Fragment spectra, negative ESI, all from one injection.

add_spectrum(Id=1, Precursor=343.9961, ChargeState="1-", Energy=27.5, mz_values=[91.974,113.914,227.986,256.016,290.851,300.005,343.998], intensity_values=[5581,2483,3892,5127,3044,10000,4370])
Ranked ion formulas (unconfirmed): C7H11N3O9PS- 0.16. Elutes at 2259 s.

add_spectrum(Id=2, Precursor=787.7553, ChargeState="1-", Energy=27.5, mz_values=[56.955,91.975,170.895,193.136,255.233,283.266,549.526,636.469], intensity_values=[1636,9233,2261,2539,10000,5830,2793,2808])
Tentative composition C52H99O4-. Elutes at 1286 s.

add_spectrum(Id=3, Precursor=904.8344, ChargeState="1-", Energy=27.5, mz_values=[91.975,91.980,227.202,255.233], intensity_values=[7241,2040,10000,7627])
Tentative composition C57H110NO6-. Elutes at 1251 s.

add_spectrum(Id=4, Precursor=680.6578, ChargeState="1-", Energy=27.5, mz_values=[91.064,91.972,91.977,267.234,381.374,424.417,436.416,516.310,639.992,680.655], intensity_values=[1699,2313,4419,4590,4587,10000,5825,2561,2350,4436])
Tentatively the lipid Cer 43:0;O3 (C43H87NO4, [M-H]-). Elutes at 1083 s.

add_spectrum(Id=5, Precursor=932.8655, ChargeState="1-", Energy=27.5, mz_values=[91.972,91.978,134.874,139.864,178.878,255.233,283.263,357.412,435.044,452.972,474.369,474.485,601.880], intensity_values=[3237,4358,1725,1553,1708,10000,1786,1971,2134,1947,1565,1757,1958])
Tentative composition C59H114NO6-. Some main peaks are unassigned, so the spectrum may be mixed. Elutes at 1275 s.

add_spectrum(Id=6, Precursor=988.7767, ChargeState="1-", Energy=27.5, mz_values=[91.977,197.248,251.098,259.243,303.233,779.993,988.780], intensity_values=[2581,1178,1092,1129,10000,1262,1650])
Likely formula C59H108NO8P ([M-H]-, ion C59H107NO8P-). Elutes at 1120 s.
Structure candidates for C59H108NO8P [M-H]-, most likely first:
- CCCCCC=CCC=CCC=CCC=CCCCC(=O)OC(COC=CCCCCCCCCCCCCCC)COP(=O)(O)OCCNC(=O)CCCCCCCCCCCCCCCCC: 0.10
- CCC=CCC=CCC=CCC=CCCCCCCC(=O)OC(COC=CCCCCCCCCCCCCCCCCCC)COP(=O)(O)OCCNC(=O)CCCCCCCCCCCCC: 0.06
- CCCCCC=CCC=CCC=CCC=CCCCC(=O)OC(COC=CCCCCCCCCCCCCCCCC)COP(=O)(O)OCCNC(=O)CCCCCCCCCCCCCCC: 0.05
- CCC=CCC=CCC=CCC=CCCCCCCC(=O)OC(COC=CCCCCCCCCCCCCCCCCCCCCCCCC)COP(=O)(O)OCCNC(=O)CCCCCCC: 0.05
- CCC=CCC=CCC=CCC=CCCCCCCC(=O)OC(COC=CCCCCCCCCCCCCCCCCCCCC)COP(=O)(O)OCCNC(=O)CCCCCCCCCCC: 0.04
- not listed: 0.70

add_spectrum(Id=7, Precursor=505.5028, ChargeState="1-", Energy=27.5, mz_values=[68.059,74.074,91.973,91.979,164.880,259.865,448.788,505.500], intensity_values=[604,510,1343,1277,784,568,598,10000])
Reads as inorganic or metal-containing ion. Elutes at 1138 s.

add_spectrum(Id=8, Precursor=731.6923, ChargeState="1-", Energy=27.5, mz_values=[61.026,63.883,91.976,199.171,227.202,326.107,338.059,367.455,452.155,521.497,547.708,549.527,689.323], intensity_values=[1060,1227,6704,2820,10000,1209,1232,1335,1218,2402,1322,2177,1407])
Tentative composition C48H91O4-. Elutes at 1243 s.

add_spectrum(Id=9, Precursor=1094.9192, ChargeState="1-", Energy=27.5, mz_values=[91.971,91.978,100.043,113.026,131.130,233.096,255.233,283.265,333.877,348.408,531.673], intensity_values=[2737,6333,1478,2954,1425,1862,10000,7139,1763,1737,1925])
Low-mass fragments fit 131.130 C5H15N4-, 113.026 C5H5O3-. Elutes at 1232 s.

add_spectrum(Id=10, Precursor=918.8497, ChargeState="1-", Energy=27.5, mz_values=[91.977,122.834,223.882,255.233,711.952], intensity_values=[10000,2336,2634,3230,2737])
Tentative composition C58H112NO6-. Some main peaks are unassigned, so the spectrum may be mixed. Elutes at 1265 s.

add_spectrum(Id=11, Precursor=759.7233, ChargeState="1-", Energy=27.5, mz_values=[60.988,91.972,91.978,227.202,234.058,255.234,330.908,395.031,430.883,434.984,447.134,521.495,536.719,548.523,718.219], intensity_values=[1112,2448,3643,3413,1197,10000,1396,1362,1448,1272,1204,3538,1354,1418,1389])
Tentative composition C50H95O4-. Elutes at 1267 s.

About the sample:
Sample origin: Mus musculus
MS platform: Thermo Q Exactive Orbitrap
Sample metadata: material: blood plasma; treatment: vehicle; medium: linoleic acid-enriched diet; chromatography: Reversed phase; Thermo Acclaim C30 (150 x 2.1mm,3um); diet: LA
Title: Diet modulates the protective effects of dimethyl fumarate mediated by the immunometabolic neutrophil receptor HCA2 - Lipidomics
